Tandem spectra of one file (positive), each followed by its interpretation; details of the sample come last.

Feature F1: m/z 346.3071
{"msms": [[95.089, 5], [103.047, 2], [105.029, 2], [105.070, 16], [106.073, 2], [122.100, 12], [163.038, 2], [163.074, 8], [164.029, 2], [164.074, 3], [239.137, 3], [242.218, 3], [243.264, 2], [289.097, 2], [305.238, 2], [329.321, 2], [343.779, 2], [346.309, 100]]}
Tentative composition C23H40NO+. Retention 469 s.

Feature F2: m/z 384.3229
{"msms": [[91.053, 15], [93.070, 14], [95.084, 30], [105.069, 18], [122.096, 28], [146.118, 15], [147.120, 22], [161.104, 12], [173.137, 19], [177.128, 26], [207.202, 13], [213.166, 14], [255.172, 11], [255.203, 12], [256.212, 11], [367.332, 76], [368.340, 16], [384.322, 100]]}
Tentative composition C26H42NO+. This scan alone may not settle the call. Retention 476 s.

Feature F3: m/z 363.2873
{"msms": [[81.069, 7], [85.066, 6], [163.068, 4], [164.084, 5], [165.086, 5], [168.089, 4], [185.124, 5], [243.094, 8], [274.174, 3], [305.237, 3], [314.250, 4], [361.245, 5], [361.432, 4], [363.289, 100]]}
Tentative composition C21H40NaO3+. Another ion of the same compound would help confirm this. Retention 479 s.

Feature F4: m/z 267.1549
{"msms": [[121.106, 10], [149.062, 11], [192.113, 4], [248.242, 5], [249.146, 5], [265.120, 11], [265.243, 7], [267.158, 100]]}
Precursor loses H2O to 249.146. Tentative composition C13H24NaO4+. This scan alone may not settle the call. Retention 480 s.

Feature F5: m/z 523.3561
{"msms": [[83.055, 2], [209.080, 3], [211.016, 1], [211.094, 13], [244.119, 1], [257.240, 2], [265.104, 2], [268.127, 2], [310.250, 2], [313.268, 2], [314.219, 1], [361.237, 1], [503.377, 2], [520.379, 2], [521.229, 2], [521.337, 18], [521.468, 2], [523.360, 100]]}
Tentative composition C28H52NaO7+. Another ion of the same compound would help confirm this. Retention 464 s.

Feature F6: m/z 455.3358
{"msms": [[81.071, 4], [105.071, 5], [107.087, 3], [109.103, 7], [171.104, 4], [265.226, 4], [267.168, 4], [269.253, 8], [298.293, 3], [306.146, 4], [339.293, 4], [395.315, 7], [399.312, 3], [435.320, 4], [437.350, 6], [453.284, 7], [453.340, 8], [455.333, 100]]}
Precursor loses C2H4O2 to 395.315. Tentative composition C24H48NaO6+. Another ion of the same compound would help confirm this. Retention 458 s.

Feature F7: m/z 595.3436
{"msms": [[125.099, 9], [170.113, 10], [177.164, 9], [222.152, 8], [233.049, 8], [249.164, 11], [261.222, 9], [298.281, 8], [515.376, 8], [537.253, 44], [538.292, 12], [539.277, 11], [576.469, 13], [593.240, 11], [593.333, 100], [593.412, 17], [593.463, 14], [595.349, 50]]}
Tentative composition C30H52NaO10+. Another ion of the same compound would help confirm this. Retention 481 s.

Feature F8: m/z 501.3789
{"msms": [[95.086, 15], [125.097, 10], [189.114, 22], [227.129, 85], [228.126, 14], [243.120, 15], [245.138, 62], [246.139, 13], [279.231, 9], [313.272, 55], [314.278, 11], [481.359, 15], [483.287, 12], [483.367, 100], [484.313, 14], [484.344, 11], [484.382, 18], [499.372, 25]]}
Precursor loses H2O to 483.367. Tentative composition C28H53O7+. Retention 467 s.

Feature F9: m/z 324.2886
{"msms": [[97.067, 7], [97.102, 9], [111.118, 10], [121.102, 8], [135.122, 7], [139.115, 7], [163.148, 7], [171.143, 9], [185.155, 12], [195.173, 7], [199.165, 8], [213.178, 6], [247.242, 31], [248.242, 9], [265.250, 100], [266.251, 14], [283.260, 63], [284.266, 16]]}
Tentative composition C20H38NO2+. Estimated probability 0.64. Retention 462 s.

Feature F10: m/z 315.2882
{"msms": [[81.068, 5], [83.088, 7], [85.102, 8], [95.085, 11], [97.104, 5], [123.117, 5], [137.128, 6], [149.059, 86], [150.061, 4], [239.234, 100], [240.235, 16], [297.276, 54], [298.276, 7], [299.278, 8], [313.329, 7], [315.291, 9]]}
Tentative composition C19H39O3+. This scan alone may not settle the call. Retention 473 s.

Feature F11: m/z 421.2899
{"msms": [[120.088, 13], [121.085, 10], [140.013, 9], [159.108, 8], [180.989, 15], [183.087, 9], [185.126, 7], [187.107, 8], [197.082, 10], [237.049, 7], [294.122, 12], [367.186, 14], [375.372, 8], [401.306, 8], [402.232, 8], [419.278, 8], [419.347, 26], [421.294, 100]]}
Tentative composition C23H42NaO5+. Another ion of the same compound would help confirm this. Retention 464 s.

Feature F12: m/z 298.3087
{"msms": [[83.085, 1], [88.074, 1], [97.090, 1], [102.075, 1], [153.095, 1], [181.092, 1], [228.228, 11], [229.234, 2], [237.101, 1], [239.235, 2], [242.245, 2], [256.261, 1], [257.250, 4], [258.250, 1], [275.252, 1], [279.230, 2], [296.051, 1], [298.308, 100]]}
Precursor loses C4H8 to 242.245, C3H9N to 239.235. Tentative composition C19H40NO+. Retention 460 s.

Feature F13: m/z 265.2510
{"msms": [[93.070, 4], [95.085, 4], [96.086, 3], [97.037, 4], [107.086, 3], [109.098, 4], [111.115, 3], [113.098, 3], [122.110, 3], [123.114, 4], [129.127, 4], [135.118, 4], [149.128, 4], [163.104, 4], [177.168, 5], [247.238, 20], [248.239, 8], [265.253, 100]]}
Tentative composition C18H33O+. Retention 464 s.

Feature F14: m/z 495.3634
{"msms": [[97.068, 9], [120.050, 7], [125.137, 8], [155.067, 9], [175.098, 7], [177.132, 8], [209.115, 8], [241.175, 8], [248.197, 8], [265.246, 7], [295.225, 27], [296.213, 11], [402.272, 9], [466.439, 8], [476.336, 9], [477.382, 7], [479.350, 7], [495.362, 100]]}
Ion formula C27H52NaO6+; adduct and structure open. Another ion of the same compound would help confirm this. Retention 471 s.

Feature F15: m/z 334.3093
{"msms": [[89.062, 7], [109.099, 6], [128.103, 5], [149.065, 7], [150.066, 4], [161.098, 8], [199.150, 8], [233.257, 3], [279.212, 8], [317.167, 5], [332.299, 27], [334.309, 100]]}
Tentative composition C20H41NNaO+. Another ion of the same compound would help confirm this. Retention 480 s.

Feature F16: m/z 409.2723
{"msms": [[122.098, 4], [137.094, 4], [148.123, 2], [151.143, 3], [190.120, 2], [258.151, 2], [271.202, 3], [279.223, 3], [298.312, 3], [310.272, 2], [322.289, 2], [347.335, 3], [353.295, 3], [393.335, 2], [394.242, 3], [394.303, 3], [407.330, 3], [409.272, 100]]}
Tentative composition C25H38NaO3+. Another ion of the same compound would help confirm this. Retention 459 s.

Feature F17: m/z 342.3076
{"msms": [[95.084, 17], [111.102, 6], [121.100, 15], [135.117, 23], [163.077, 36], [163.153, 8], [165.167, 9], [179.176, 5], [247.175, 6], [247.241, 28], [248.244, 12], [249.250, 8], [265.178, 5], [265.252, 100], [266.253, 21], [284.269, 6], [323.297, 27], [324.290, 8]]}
Tentative composition C21H41O3+. What was isolated is the M+1 isotope of that ion. Estimated probability 0.83. Retention 479 s.

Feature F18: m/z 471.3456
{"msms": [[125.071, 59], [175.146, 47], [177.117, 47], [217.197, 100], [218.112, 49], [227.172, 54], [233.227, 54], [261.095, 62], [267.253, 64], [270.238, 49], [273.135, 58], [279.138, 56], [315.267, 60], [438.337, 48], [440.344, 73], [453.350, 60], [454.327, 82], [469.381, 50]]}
Tentative composition C30H47O4+. This scan alone may not settle the call. Retention 461 s.

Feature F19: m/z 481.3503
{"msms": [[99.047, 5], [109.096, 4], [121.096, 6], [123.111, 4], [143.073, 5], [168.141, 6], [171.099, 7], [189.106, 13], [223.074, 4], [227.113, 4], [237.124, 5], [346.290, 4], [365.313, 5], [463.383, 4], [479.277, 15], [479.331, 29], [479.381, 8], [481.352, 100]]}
By mass alone: 121.096 C4H13N2O2+. Formula: undetermined. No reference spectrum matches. Retention 465 s.

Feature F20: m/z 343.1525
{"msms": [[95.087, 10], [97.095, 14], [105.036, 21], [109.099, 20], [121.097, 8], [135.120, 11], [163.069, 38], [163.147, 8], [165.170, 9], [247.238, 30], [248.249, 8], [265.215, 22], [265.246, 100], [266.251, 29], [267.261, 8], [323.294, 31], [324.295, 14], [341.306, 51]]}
Ion formula C20H23O5+; adduct and structure open. This scan alone may not settle the call. Some main peaks are unassigned, so the spectrum may be mixed. Retention 478 s.

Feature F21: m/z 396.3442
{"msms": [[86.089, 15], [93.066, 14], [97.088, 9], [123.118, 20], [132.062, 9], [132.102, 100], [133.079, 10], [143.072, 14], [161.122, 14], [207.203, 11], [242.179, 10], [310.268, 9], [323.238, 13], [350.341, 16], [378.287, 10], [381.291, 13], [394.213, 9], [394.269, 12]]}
Precursor loses CH2O2 to 350.341. C24H46NO3+; most likely C24H45NO3 as [M+H]+. No structure assigned. This scan alone may not settle the call. Estimated probability 0.75. Retention 462 s.

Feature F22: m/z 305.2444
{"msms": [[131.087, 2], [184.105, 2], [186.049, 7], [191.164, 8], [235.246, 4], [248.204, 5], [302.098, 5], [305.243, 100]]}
Ion formula C18H34NaO2+; adduct and structure open. Another ion of the same compound would help confirm this. Retention 463 s.

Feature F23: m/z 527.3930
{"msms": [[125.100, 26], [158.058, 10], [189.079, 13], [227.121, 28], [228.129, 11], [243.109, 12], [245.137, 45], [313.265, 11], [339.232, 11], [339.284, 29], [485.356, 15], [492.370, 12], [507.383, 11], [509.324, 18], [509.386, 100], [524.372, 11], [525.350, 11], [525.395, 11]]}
Precursor loses H2O to 509.386. Ion formula C30H55O7+; adduct and structure open. This scan alone may not settle the call. Some main peaks are unassigned, so the spectrum may be mixed. Retention 473 s.

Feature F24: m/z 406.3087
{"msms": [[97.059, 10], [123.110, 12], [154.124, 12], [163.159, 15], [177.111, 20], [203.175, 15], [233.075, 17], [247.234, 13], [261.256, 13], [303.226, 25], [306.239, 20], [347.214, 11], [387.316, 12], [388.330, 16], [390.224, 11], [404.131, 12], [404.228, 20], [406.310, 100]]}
Ion formula C26H41NNaO+; adduct and structure open. Another ion of the same compound would help confirm this. Retention 470 s.

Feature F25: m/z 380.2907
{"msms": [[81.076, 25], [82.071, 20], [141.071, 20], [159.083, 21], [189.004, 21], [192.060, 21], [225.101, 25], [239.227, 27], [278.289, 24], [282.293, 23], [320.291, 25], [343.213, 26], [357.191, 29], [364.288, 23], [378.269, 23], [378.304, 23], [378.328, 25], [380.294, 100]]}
Tentative composition C24H39NNaO+. Another ion of the same compound would help confirm this. Retention 463 s.

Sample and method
Species: Homo sapiens
Acquired on: maXis
Study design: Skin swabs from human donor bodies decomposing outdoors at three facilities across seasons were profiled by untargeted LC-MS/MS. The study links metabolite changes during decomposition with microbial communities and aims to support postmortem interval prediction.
Clinical group: deceased
Method: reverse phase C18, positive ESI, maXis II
Extract: 80% methanol
Treatment: decomposition of donor body outdoors
Material: skin swab
Study: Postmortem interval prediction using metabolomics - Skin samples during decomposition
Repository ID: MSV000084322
